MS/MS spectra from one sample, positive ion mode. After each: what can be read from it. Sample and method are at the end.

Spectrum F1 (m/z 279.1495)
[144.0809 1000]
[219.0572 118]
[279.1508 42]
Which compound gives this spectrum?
Tentatively N-[2-(1H-indol-3-yl)ethyl]-2-phenylacetamide, O=C(Cc1ccccc1)NCCc1c[nH]c2ccccc12 (C18H18N2O, [M+H]+). Observed at 8.5 min.
Peaks: 144.0809: C10H10N+; 279.1508: precursor
Candidates for C18H18N2O [M+H]+, with the chance of each: N-[2-(1H-indol-3-yl)ethyl]-2-phenylacetamide, O=C(Cc1ccccc1)NCCc1c[nH]c2ccccc12 (64%); other (36%)

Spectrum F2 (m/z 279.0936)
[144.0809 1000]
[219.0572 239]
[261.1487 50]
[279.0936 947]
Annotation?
Best ion formula, uncertain: C18H16OP+. Some main peaks are unassigned, so the spectrum may be mixed. Observed at 8.5 min.

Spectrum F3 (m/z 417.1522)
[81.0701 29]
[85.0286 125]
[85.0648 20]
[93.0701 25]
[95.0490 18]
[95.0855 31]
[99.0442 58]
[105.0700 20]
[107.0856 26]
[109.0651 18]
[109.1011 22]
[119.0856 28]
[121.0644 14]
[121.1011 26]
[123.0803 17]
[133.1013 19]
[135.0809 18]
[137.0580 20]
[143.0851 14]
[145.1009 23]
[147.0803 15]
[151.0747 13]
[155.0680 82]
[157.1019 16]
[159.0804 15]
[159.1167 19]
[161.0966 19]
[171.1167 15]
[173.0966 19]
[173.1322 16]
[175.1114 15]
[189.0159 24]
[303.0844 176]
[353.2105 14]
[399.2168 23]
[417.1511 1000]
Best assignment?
Likely formula C20H26O8 ([M+Na]+, ion C20H26NaO8+). Observed at 8.5 min.
Peaks: 81.0701: C6H9+; 85.0286: C4H5O2+; 85.0648: C5H9O+; 93.0701: C7H9+; 95.0490: C6H7O+; 95.0855: C7H11+; 99.0442: C5H7O2+; 105.0700: C8H9+; 107.0856: C8H11+; 109.0651: C7H9O+; 109.1011: C8H13+; 119.0856: C9H11+; 121.0644: C8H9O+; 121.1011: C9H13+; 123.0803: C8H11O+; 133.1013: C10H13+; 135.0809: C9H11O+; 137.0580: C6H10NaO2+; 143.0851: C11H11+; 145.1009: C11H13+; 147.0803: C10H11O+; 151.0747: C9H11O2+; 155.0680: C6H12NaO3+; 157.1019: C12H13+; 159.0804: C11H11O+; 159.1167: C12H15+; 161.0966: C11H13O+; 171.1167: C13H15+; 173.0966: C12H13O+; 173.1322: C13H17+; 175.1114: C12H15O+; 189.0159: C8H6NaO4+; 303.0844: C14H16NaO6+; 417.1511: precursor
Candidates for C20H26O8 [M+Na]+, with the chance of each: 6-[2-(5-carboxypentoxycarbonyl)benzoyl]oxyhexanoic acid, O=C(O)CCCCCOC(=O)c1ccccc1C(=O)OCCCCCC(=O)O (20%); other (80%)

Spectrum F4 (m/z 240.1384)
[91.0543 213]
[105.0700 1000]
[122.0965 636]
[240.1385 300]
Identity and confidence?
[M+H]+ of C16H17NO, probably 2-phenyl-N-(2-phenylethyl)acetamide, O=C(Cc1ccccc1)NCCc1ccccc1. Class: Benzene and substituted derivatives. Observed at 8.5 min.
Peaks: 91.0543: C7H7+ benzyl/tropylium; 105.0700: C8H9+ (piece *CCc1ccccc1); 122.0965: C8H12N+ (piece *NCCc1ccccc1); 240.1385: precursor
Candidates for C16H17NO [M+H]+, with the chance of each: 2-phenyl-N-(2-phenylethyl)acetamide, O=C(Cc1ccccc1)NCCc1ccccc1 (72%); other (28%)

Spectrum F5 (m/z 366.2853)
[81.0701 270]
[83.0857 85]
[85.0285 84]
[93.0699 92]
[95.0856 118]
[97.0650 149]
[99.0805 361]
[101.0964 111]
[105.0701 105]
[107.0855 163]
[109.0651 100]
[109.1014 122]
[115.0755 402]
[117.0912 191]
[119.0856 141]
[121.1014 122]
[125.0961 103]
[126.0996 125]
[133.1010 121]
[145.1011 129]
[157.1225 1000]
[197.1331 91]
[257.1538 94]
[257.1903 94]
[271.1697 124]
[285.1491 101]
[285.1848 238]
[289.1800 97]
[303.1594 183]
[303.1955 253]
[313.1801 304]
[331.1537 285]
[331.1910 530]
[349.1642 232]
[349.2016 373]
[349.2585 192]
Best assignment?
Likely formula C18H36O6 ([M+NH4]+, ion C18H40NO6+). Observed at 8.5 min.
Peaks: 81.0701: C6H9+; 83.0857: C6H11+; 85.0285: C4H5O2+; 93.0699: C7H9+; 95.0856: C7H11+; 97.0650: C6H9O+; 99.0805: C6H11O+; 101.0964: C6H13O+; 105.0701: C8H9+; 107.0855: C8H11+; 109.0651: C7H9O+; 109.1014: C8H13+; 115.0755: C6H11O2+; 117.0912: C6H13O2+; 119.0856: C9H11+; 121.1014: C9H13+; 125.0961: C8H13O+; 133.1010: C10H13+; 145.1011: C11H13+; 157.1225: C9H17O2+; 197.1331: C15H17+; 349.2585: C18H37O6+ loss of NH3

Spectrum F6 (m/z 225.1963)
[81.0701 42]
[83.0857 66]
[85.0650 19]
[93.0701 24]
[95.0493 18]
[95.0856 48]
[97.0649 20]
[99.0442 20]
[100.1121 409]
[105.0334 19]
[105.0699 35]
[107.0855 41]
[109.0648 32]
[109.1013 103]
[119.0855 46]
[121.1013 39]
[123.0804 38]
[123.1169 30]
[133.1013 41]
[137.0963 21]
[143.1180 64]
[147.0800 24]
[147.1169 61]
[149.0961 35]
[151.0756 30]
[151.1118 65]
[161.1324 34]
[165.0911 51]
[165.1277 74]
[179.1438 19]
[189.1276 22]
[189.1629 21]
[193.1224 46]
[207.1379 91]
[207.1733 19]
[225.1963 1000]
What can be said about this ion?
Tentatively Dicyclohexylurea, O=C(NC1CCCCC1)NC1CCCCC1 (C13H24N2O, [M+H]+). Observed at 8.6 min.
Peaks: 81.0701: C6H9+; 83.0857: C6H11+; 85.0650: C5H9O+; 93.0701: C7H9+; 95.0493: C6H7O+; 95.0856: C7H11+; 97.0649: C6H9O+; 100.1121: C6H14N+; 105.0334: C7H5O+; 105.0699: C8H9+; 107.0855: C8H11+; 109.0648: C7H9O+; 109.1013: C8H13+; 119.0855: C9H11+; 121.1013: C9H13+; 123.0804: C8H11O+; 123.1169: C9H15+; 133.1013: C10H13+ loss of C3H12N2O; 137.0963: C9H13O+ loss of C4H12N2; 143.1180: C7H15N2O+ loss of C6H10; 147.1169: C11H15+ loss of C2H10N2O; 151.1118: C10H15O+ loss of C3H10N2; 161.1324: C12H17+ loss of CH8N2O; 165.1277: C11H17O+ loss of C2H8N2; 179.1438: C12H19O+ loss of CH6N2; 225.1963: precursor
Candidates for C13H24N2O [M+H]+, with the chance of each: Dicyclohexylurea, O=C(NC1CCCCC1)NC1CCCCC1 (70%); other (30%)

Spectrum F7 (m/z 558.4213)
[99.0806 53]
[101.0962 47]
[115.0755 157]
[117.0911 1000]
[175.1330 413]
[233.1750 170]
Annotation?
Tentatively PPG (9), CC(O)COC(C)COC(C)COC(C)COC(C)COC(C)COC(C)COC(C)COC(C)CO (C27H56O10, [M+NH4]+). Class: Organooxygen compounds. Observed at 8.6 min.
Peaks: 99.0806: C6H11O+; 101.0962: C6H13O+; 115.0755: C6H11O2+; 117.0911: C6H13O2+; 175.1330: C9H19O3+; 233.1750: C12H25O4+
Candidates for C27H56O10 [M+NH4]+, with the chance of each: PPG (9), CC(O)COC(C)COC(C)COC(C)COC(C)COC(C)COC(C)COC(C)COC(C)CO (67%); other (33%)

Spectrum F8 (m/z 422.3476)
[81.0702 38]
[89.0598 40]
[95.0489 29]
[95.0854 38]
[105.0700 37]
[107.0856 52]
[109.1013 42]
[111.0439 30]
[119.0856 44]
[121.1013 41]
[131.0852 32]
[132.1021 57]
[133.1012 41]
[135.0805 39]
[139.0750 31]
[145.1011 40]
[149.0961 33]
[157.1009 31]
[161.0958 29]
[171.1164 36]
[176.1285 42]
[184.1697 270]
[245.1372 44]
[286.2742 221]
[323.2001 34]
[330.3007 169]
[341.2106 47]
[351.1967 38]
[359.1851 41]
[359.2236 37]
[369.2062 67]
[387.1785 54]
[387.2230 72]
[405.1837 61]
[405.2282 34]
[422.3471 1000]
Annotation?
Likely formula C22H47NO6 ([M+H]+, ion C22H48NO6+). This scan alone may not settle the call. Observed at 8.7 min.
Peaks: 81.0702: C6H9+; 95.0489: C6H7O+; 95.0854: C7H11+; 105.0700: C8H9+; 107.0856: C8H11+; 109.1013: C8H13+; 111.0439: C6H7O2+; 119.0856: C9H11+; 121.1013: C9H13+; 131.0852: C10H11+; 132.1021: C6H14NO2+; 133.1012: C10H13+; 135.0805: C9H11O+; 139.0750: C8H11O2+; 145.1011: C11H13+; 149.0961: C10H13O+; 157.1009: C12H13+; 161.0958: C11H13O+; 171.1164: C13H15+; 176.1285: C8H18NO3+; 184.1697: C11H22NO+; 286.2742: C17H36NO2+; 330.3007: C19H40NO3+ loss of C3H8O3; 422.3471: precursor

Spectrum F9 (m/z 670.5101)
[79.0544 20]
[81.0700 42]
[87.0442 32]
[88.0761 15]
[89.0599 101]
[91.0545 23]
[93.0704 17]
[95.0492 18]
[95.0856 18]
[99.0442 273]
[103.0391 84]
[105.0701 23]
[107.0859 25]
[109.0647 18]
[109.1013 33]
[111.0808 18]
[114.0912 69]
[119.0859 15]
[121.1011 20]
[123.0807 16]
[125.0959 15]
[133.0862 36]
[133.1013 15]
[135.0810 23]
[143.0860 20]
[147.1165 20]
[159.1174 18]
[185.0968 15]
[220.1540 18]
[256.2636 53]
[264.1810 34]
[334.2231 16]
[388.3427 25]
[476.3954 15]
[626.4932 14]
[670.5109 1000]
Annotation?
Best ion formula, uncertain: C34H72NO11+. This scan alone may not settle the call. Observed at 8.7 min.
Peaks: 79.0544: C6H7+; 81.0700: C6H9+; 87.0442: C4H7O2+; 88.0761: C4H10NO+; 89.0599: C4H9O2+; 91.0545: C7H7+; 93.0704: C7H9+; 95.0492: C6H7O+; 95.0856: C7H11+; 99.0442: C5H7O2+; 103.0391: C4H7O3+; 105.0701: C8H9+; 107.0859: C8H11+; 109.0647: C7H9O+; 109.1013: C8H13+; 111.0808: C7H11O+; 114.0912: C6H12NO+; 119.0859: C9H11+; 121.1011: C9H13+; 123.0807: C8H11O+; 125.0959: C8H13O+; 133.0862: C6H13O3+; 133.1013: C10H13+; 135.0810: C9H11O+; 143.0860: C11H11+; 147.1165: C11H15+; 159.1174: C12H15+; 185.0968: C13H13O+; 220.1540: C10H22NO4+; 256.2636: C16H34NO+; 264.1810: C12H26NO5+; 334.2231: C16H32NO6+; 388.3427: C22H46NO4+; 476.3954: C26H54NO6+; 670.5109: precursor
Candidates for C34H71NO11 [M+H]+, with the chance of each: CCCCCCCCCCCCN(CCOCCO)CCOCCOCCOCCOCCOCCOCCOCCOCCO (in silico) (6%); CCCCCCCCCCCCN(CCOCCOCCO)CCOCCOCCOCCOCCOCCOCCOCCO (in silico) (5%); other (89%)

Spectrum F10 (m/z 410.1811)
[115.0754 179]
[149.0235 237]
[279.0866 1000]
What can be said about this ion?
Likely formula C20H24O8 ([M+NH4]+, ion C20H28NO8+). Observed at 8.7 min.
Peaks: 115.0754: C6H11O2+; 149.0235: C8H5O3+; 279.0866: C14H15O6+

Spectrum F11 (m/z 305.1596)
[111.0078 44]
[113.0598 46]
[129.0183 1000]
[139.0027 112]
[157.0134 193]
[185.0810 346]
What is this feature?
Tentatively 1,3-Dibutyl citrate, CCCCOC(=O)CC(O)(CC(=O)OCCCC)C(=O)O or a related isomer (C14H24O7, [M+H]+). Class: Carboxylic acids and derivatives. Observed at 8.7 min.
Peaks: 111.0078: C5H3O3+; 113.0598: C6H9O2+; 129.0183: C5H5O4+; 157.0134: C6H5O5+; 185.0810: C9H13O4+

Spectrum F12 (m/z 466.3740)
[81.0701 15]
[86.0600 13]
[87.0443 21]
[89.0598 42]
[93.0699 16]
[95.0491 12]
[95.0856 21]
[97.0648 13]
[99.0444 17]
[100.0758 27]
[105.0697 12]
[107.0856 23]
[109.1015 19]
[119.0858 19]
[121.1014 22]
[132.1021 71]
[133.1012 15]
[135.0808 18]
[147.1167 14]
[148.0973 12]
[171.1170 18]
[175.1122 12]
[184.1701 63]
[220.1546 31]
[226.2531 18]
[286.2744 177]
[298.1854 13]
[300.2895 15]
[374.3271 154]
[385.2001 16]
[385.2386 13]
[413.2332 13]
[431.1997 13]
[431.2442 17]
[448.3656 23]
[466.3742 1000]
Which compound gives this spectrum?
Best ion formula, uncertain: C24H52NO7+. This spectrum alone may not be enough to confirm it. Observed at 8.8 min.
Peaks: 81.0701: C6H9+; 87.0443: C4H7O2+; 93.0699: C7H9+; 95.0491: C6H7O+; 95.0856: C7H11+; 97.0648: C6H9O+; 99.0444: C5H7O2+; 105.0697: C8H9+; 107.0856: C8H11+; 109.1015: C8H13+; 119.0858: C9H11+; 121.1014: C9H13+; 133.1012: C10H13+; 135.0808: C9H11O+; 147.1167: C11H15+; 171.1170: C13H15+; 175.1122: C12H15O+; 184.1701: C11H22NO+; 220.1546: C10H22NO4+; 226.2531: C15H32N+; 286.2744: C17H36NO2+; 298.1854: C12H28NO7+; 300.2895: C18H38NO2+; 374.3271: C21H44NO4+ loss of C3H8O3; 466.3742: precursor

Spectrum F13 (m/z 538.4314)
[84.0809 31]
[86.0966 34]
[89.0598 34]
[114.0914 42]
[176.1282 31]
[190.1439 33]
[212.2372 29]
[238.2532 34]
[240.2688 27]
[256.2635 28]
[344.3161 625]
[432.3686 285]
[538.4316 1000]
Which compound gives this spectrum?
Likely formula C28H59NO8 ([M+H]+, ion C28H60NO8+). Observed at 8.8 min.
Peaks: 84.0809: C5H10N+; 86.0966: C5H12N+; 114.0914: C6H12NO+; 176.1282: C8H18NO3+; 190.1439: C9H20NO3+; 212.2372: C14H30N+; 238.2532: C16H32N+; 240.2688: C16H34N+; 256.2635: C16H34NO+; 344.3161: C20H42NO3+; 432.3686: C24H50NO5+; 538.4316: precursor
Candidates for C28H59NO8 [M+H]+, with the chance of each: CCCCCCCCCCCCN(CCOCCOCCOCCO)CCOCCOCCOCCO (17%); CCCCCCCCCCCCN(CCOCCOCCO)CCOCCOCCOCCOCCO (in silico) (15%); other (68%)

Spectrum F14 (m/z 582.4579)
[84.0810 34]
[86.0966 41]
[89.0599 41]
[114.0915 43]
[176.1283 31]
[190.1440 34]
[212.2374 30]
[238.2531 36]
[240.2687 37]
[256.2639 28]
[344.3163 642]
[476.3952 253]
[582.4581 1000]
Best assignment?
Likely formula C30H63NO9 ([M+H]+, ion C30H64NO9+). Observed at 8.8 min.
Peaks: 84.0810: C5H10N+; 86.0966: C5H12N+; 89.0599: C4H9O2+; 114.0915: C6H12NO+; 176.1283: C8H18NO3+; 190.1440: C9H20NO3+; 212.2374: C14H30N+; 238.2531: C16H32N+; 240.2687: C16H34N+; 256.2639: C16H34NO+; 344.3163: C20H42NO3+; 476.3952: C26H54NO6+; 582.4581: precursor
Candidates for C30H63NO9 [M+H]+, with the chance of each: CCCCCCCCCCCCN(CCOCCOCCO)CCOCCOCCOCCOCCOCCO (in silico) (22%); other (78%)

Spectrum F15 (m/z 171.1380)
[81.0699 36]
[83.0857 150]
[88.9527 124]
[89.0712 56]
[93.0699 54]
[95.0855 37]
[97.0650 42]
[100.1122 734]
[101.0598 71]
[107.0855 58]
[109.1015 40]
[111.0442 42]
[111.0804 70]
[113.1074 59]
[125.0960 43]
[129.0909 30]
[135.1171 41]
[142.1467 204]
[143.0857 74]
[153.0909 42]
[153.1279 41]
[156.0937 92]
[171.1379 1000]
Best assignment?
Likely formula C10H18O2 ([M+H]+, ion C10H19O2+). Observed at 8.8 min.

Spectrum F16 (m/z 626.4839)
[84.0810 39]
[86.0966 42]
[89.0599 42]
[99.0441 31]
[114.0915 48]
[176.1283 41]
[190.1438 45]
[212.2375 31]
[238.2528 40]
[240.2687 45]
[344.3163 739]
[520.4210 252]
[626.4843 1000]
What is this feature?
Best ion formula, uncertain: C32H68NO10+. Observed at 8.8 min.
Peaks: 84.0810: C5H10N+; 86.0966: C5H12N+; 89.0599: C4H9O2+; 99.0441: C5H7O2+; 114.0915: C6H12NO+; 176.1283: C8H18NO3+; 190.1438: C9H20NO3+; 212.2375: C14H30N+; 238.2528: C16H32N+; 240.2687: C16H34N+; 344.3163: C20H42NO3+; 520.4210: C28H58NO7+; 626.4843: precursor
Candidates for C32H67NO10 [M+H]+, with the chance of each: CCCCCCCCCCCCN(CCOCCOCCO)CCOCCOCCOCCOCCOCCOCCO (in silico) (19%); other (81%)

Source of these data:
Source given for the study: environmental samples
MS platform: Q Exactive
Study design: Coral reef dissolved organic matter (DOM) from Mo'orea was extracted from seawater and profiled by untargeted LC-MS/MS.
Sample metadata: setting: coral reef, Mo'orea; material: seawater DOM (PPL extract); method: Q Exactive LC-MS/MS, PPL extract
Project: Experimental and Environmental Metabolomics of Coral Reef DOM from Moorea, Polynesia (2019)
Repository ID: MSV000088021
